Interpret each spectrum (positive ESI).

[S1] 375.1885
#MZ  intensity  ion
72.0812  14.51  C4H10N+
84.0447  47.46  C4H6NO+
86.0967  70.80  C5H12N+
87.0556  43.33  C3H7N2O+
102.0552  76.61  C4H8NO2+
132.1025  44.95  C6H14NO2+
157.0612  27.29  C6H9N2O3+
169.0613  13.07  C7H9N2O3+
171.0771  20.61  C7H11N2O3+
181.0614  33.45  C8H9N2O3+ loss of C7H18N2O4
185.0565  20.15  C7H9N2O4+ loss of C8H18N2O3
198.0886  15.14  C8H12N3O3+ loss of C7H15NO4
199.0721  39.18  C8H11N2O4+ loss of C7H16N2O3
209.0562  14.69
216.0984  100.00  C8H14N3O4+ loss of C7H13NO3
226.0827  55.86  C9H12N3O4+ loss of C6H15NO3
243.1345  17.98  C11H19N2O4+ loss of C4H8N2O3
244.0932  62.60  C9H14N3O5+ loss of C6H13NO2
281.1141  14.75  C13H17N2O5+ loss of C2H10N2O2
294.1452  17.63  C14H20N3O4+ loss of CH7NO3
341.1358  17.63
375.1904  15.78  precursor
-> Tentatively Asn-Glu-Ile, CCC(C)C(NC(=O)C(CCC(=O)O)NC(=O)C(N)CC(N)=O)C(=O)O or a related isomer (C15H26N4O7, [M+H]+). Likely class: Polypeptides. Estimated probability 0.52. Eluted at 54 s.
Candidates for C15H26N4O7 [M+H]+, with the chance of each: Asn-Glu-Ile, CCC(C)C(NC(=O)C(CCC(=O)O)NC(=O)C(N)CC(N)=O)C(=O)O (34%) | Asn-Glu-Leu, CC(C)CC(NC(=O)C(CCC(=O)O)NC(=O)C(N)CC(N)=O)C(=O)O (3%) | none of these (63%)

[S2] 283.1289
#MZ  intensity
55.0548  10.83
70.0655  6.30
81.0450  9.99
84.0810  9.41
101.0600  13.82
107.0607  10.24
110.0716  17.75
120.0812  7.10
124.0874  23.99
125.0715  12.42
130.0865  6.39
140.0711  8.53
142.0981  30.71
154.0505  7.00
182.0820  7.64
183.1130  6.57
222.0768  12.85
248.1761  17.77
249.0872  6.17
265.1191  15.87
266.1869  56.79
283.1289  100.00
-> Best ion formula, uncertain: C13H19N2O5+. This scan alone may not settle the call. Eluted at 54 s.

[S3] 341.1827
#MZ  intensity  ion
55.0549  3.57  C4H7+
70.0656  3.43  C4H8N+
71.0496  2.73  C4H7O+
84.0810  5.99  C5H10N+
85.0287  13.53  C4H5O2+
86.0967  3.70  C5H12N+
95.0606  3.20  C5H7N2+
101.0600  9.66  C5H9O2+
110.0717  21.44  C5H8N3+
111.0557  7.10  C5H7N2O+
118.0867  3.87  C5H12NO2+
156.0771  7.31  C6H10N3O2+ loss of C9H15NO3
165.0550  4.07  C9H9O3+ loss of C6H16N4O2
182.0819  3.47  C9H12NO3+ loss of C6H13N3O2
210.1244  7.65  C10H16N3O2+ loss of C5H9NO3
211.1087  7.58  C10H15N2O3+ loss of C5H10N2O2
227.0643  2.89
238.1193  3.27  C11H16N3O3+ loss of C4H9NO2
295.1666  2.67
296.1976  8.23
323.1725  2.93  C15H23N4O4+ loss of H2O
341.1842  100.00  precursor
-> Best ion formula, uncertain: C15H25N4O5+. This scan alone may not settle the call. Estimated probability 0.72. Eluted at 54 s.

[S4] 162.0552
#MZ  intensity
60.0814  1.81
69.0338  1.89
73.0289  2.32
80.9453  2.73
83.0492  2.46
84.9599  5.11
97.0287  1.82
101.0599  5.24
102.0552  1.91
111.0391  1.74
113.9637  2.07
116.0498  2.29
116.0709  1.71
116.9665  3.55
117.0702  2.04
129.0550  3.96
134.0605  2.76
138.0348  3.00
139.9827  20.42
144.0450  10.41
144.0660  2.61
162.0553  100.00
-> Likely formula C9H7NO2 ([M+H]+, ion C9H8NO2+). Eluted at 54 s.

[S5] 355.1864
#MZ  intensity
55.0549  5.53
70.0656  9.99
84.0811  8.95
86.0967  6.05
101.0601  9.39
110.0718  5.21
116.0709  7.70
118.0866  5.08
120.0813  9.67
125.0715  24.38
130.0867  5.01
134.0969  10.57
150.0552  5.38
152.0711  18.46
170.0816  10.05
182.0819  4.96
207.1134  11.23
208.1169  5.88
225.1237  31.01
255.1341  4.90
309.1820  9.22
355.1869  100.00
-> Tentative formulas, best first: C17H27N2O6+ 0.73. If right, neutral C17H26N2O6, [M+H]+. Assuming C17H27N2O6+: peaks explained: 309.1820 C16H25N2O4+, 255.1341 C12H19N2O4+, 225.1237 C11H17N2O3+, 207.1134 C11H15N2O2+, 182.0819 C9H12NO3+, 170.0816 C8H12NO3+, 152.0711 C8H10NO2+, 150.0552 C8H8NO2+, 134.0969 C9H12N+, 130.0867 C6H12NO2+, 125.0715 C6H9N2O+, 120.0813 C8H10N+, 118.0866 C5H12NO2+, 116.0709 C5H10NO2+, 101.0601 C5H9O2+, 86.0967 C5H12N+, 84.0811 C5H10N+, 70.0656 C4H8N+, 55.0549 C4H7+. Losses from the precursor: CH2O2 to 309.1820. Eluted at 55 s.

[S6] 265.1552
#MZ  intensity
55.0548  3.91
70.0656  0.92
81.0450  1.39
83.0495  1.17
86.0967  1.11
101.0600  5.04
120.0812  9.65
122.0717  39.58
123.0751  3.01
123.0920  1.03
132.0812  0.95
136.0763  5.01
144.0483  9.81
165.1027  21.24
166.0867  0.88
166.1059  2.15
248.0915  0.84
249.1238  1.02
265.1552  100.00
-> The ion is C14H21N2O3+. This scan alone may not settle the call. Eluted at 55 s.

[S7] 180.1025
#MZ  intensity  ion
55.0549  30.18  C4H7+ loss of C6H7NO2
59.0497  4.96  C3H7O+ loss of C7H7NO
80.0498  100.00  C5H6N+ loss of C5H8O2
81.0532  6.65
83.0494  10.24  C5H7O+ loss of C5H7NO
94.0654  10.01  C6H8N+ loss of C4H6O2
101.0601  58.35  C5H9O2+ loss of C5H5N
102.0633  3.76
111.9687  27.39
116.0533  11.02
120.0812  6.71  C8H10N+ loss of C2H4O2
134.0970  5.56  C9H12N+ loss of CH2O2
135.0809  4.68  C9H11O+ loss of CH3NO
136.0764  15.56  C8H10NO+ loss of C2H4O
138.0920  5.94  C8H12NO+ loss of C2H2O
139.9638  8.70
150.0919  17.19  C9H12NO+ loss of CH2O
154.0503  46.36
157.9745  4.92
164.0708  9.95  C9H10NO2+ loss of CH4
176.9746  3.79
180.1025  99.41  precursor
-> [M]+ of C10H14NO2; best candidate, uncertain: carboxybutylpyridinium, O=C(O)CCCC[n+]1ccccc1. Estimated probability 0.58. Eluted at 56 s.
Candidates for C10H14NO2 [M]+, with the chance of each: carboxybutylpyridinium, O=C(O)CCCC[n+]1ccccc1 (58%) | none of these (42%)

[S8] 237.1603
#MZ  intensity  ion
55.0549  22.79  C4H7+ loss of C9H14N2O2
59.0498  2.82
83.0495  6.70  C5H7O+ loss of C8H14N2O
89.0600  42.58
100.0760  8.11  C5H10NO+ loss of C8H11NO
101.0600  67.48  C5H9O2+ loss of C8H12N2
102.0634  2.92
118.0867  78.61  C5H12NO2+ loss of C8H9N
119.0901  2.80
121.0653  100.00  C8H9O+ loss of C5H12N2O
122.0686  5.05
132.0814  3.75
133.0865  15.16
137.1080  56.69  C8H13N2+ loss of C5H8O2
138.0556  6.62  C7H8NO2+ loss of C6H13N
138.1113  5.05
163.1234  2.13
192.0663  15.08
192.1027  7.65  C11H14NO2+ loss of C2H7N
193.1344  8.78  C11H17N2O+ loss of C2H4O
237.1604  72.80  precursor
-> Best ion formula, uncertain: C13H21N2O2+. Estimated probability 0.56. Eluted at 56 s.

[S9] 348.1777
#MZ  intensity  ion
60.0450  28.22  C2H6NO+
70.0657  9.23  C4H8N+
72.0812  6.20  C4H10N+
84.0447  9.38  C4H6NO+
84.0811  7.57  C5H10N+
86.0967  26.05  C5H12N+
87.0557  6.97  C3H7N2O+
102.0552  12.52  C4H8NO2+
116.0711  11.32  C5H10NO2+
126.0555  41.77  C6H8NO2+
132.1025  18.58  C6H14NO2+
136.0764  7.53  C8H10NO+
144.0662  10.03  C6H10NO3+
154.0504  34.77  C7H8NO3+ loss of C7H18N2O4
171.0769  32.74  C7H11N2O3+ loss of C7H15NO4
173.1292  14.50  C8H17N2O2+ loss of C6H9NO5
189.0878  100.00  C7H13N2O4+ loss of C7H13NO3
190.0918  6.33
197.1295  7.87  C10H17N2O2+ loss of C4H9NO5
217.0826  75.73  C8H13N2O5+ loss of C6H13NO2
218.0861  6.54
243.1344  8.70  C11H19N2O4+ loss of C3H7NO3
-> Tentatively Ser-Glu-Ile, CCC(C)C(NC(=O)C(CCC(=O)O)NC(=O)C(N)CO)C(=O)O or a related isomer (C14H25N3O7, [M+H]+). Likely class: Carboxylic acids and derivatives. Estimated probability 0.52. Eluted at 57 s.
Candidates for C14H25N3O7 [M+H]+, with the chance of each: Ser-Glu-Leu, CC(C)CC(NC(=O)C(CCC(=O)O)NC(=O)C(N)CO)C(=O)O (24%) | Ser-Glu-Ile, CCC(C)C(NC(=O)C(CCC(=O)O)NC(=O)C(N)CO)C(=O)O (7%) | none of these (69%)

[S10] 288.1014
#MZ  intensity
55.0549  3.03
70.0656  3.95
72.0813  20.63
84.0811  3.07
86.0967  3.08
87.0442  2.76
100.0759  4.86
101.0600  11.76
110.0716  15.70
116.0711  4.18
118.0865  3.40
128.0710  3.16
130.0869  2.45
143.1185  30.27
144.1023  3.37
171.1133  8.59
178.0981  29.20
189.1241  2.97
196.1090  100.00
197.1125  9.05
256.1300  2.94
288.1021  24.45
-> Tentative formulas, best first: C11H18N3O4S+ 0.10. Fragments with one fitting formula: 171.1133 C8H15N2O2+, 143.1185 C7H15N2O+, 110.0716 C5H8N3+, 101.0600 C5H9O2+, 72.0813 C4H10N+. Often a marker: 110.0716 (histidine immonium); isomers are possible. Eluted at 57 s.

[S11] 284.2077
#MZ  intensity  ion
70.0656  19.43
84.0810  7.89
87.0443  8.82  C4H7O2+ loss of C8H23NO4
89.0599  66.02  C4H9O2+ loss of C8H21NO4
98.0603  8.35
101.0601  7.41  C5H9O2+ loss of C7H21NO4
110.0717  25.49
116.0711  11.49
120.0814  11.02
124.0874  9.12
133.0865  54.88  C6H13O3+ loss of C6H17NO3
142.0980  9.70
150.1280  16.33  C10H16N+ loss of C2H14O6
160.0761  41.58
164.0822  14.12
182.0931  8.59
199.1200  8.51
209.1656  8.38
222.0769  20.74
227.1759  37.55
239.1495  100.00  C10H23O6+ loss of C2H7N
240.1529  12.87
-> Best ion formula, uncertain: C12H30NO6+. This spectrum alone may not be enough to confirm it. Estimated probability 0.50. Eluted at 57 s.
Candidates for C12H26O6 [M+NH4]+, with the chance of each: 3,6,9,12,15-Pentaoxaheptadecan-1-ol, CCOCCOCCOCCOCCOCCO (10%) | none of these (90%)

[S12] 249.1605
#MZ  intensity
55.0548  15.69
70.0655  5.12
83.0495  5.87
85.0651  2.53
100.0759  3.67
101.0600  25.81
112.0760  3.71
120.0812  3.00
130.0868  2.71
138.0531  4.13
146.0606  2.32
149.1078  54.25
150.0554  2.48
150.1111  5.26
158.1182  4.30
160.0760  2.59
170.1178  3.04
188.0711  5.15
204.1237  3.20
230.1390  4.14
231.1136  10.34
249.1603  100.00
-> Tentative formulas, best first: C14H21N2O2+ 0.22. Fragments with one fitting formula: 170.1178 C9H16NO2+, 149.1078 C9H13N2+, 120.0812 C8H10N+, 112.0760 C6H10NO+, 101.0600 C5H9O2+, 100.0759 C5H10NO+, 83.0495 C5H7O+, 70.0655 C4H8N+, 55.0548 C4H7+. Eluted at 60 s.

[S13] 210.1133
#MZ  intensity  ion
55.0549  14.55  C4H7+ loss of C7H9NO3
87.0444  18.41  C4H7O2+ loss of C7H9NO
96.0447  21.79  C5H6NO+ loss of C6H10O2
101.0601  20.68  C5H9O2+ loss of C6H7NO
107.0495  23.13  C7H7O+ loss of C4H9NO2
110.0605  17.26  C6H8NO+ loss of C5H8O2
111.0920  100.00
136.0761  12.83  C8H10NO+ loss of C3H6O2
140.0348  17.63  C6H6NO3+ loss of C5H10
164.0710  18.57  C9H10NO2+ loss of C2H6O
164.1075  16.44  C10H14NO+ loss of CH2O2
166.0504  37.26  C8H8NO3+ loss of C3H8
166.0867  12.32  C9H12NO2+ loss of C2H4O
168.1024  10.40  C9H14NO2+ loss of C2H2O
184.0610  19.56
187.9176  14.77
192.0661  9.30
192.1027  35.99  C11H14NO2+ loss of H2O
193.9310  14.84
194.0820  11.45  C10H12NO3+ loss of CH4
194.0932  51.46
210.1132  91.02  precursor
-> Best ion formula, uncertain: C11H16NO3+. This scan alone may not settle the call. Estimated probability 0.86. Eluted at 61 s.

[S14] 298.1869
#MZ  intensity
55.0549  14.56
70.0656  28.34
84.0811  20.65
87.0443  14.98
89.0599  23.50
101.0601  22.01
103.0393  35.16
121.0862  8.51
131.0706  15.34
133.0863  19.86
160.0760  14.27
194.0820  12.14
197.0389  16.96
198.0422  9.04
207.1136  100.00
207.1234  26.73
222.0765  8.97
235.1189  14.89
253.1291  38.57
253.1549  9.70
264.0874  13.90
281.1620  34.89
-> Losses from the precursor: C2H7N to 253.1291, C3H9NO2 to 207.1234. Fragments with one fitting formula: 133.0863 C6H13O3+, 121.0862 C5H13O3+, 89.0599 C4H9O2+, 87.0443 C4H7O2+, 84.0811 C5H10N+, 70.0656 C4H8N+, 55.0549 C4H7+. Often a marker: 133.0863 (polyethylene glycol unit), 89.0599 (polyethylene glycol unit), 84.0811 (lysine or pipecolate immonium); isomers are possible. Eluted at 61 s.

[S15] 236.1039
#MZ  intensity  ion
84.0447  8.70  C4H6NO+ loss of C7H8N2O2
87.0443  3.45  C4H7O2+ loss of C7H7N3O
100.0759  9.38  C5H10NO+ loss of C6H4N2O2
101.0600  5.35  C5H9O2+ loss of C6H5N3O
103.0393  3.42  C4H7O3+ loss of C7H7N3
109.0764  2.34
114.0554  18.07  C5H8NO2+ loss of C6H6N2O
118.0867  5.91
120.0812  14.62  C8H10N+ loss of C3H4N2O3
121.0652  7.67  C8H9O+ loss of C3H5N3O2
137.1079  6.05  C8H13N2+ loss of C3HNO3
142.0504  36.23  C6H8NO3+ loss of C5H6N2
150.0667  7.39  C7H8N3O+ loss of C4H6O2
164.0710  4.84  C9H10NO2+ loss of C2H4N2O
166.0867  17.24  C9H12NO2+ loss of C2H2N2O
177.0586  2.91
190.0981  4.42  C10H12N3O+ loss of CH2O2
192.0662  12.40  C10H10NO3+ loss of CH4N2
200.0828  2.78  C11H10N3O+ loss of 2 H2O
218.0929  68.21  C11H12N3O2+ loss of H2O
219.0967  8.11
236.1035  100.00  precursor
-> Likely formula C11H13N3O3 ([M+H]+, ion C11H14N3O3+). Estimated probability 0.73. Eluted at 62 s.
Candidates for C11H13N3O3 [M+H]+, with the chance of each: 4-[(2-oxo-1,3-dihydrobenzimidazol-5-yl)amino]butanoic acid, O=C(O)CCCNc1ccc2[nH]c(=O)[nH]c2c1 (17%) | none of these (83%)

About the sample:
Sample origin: Homo sapiens
Acquired on: Q Exactive
Material form: lyophilized
Treatment: vegan diet
Extract: methanol-water (1:1)
Material: feces
Method: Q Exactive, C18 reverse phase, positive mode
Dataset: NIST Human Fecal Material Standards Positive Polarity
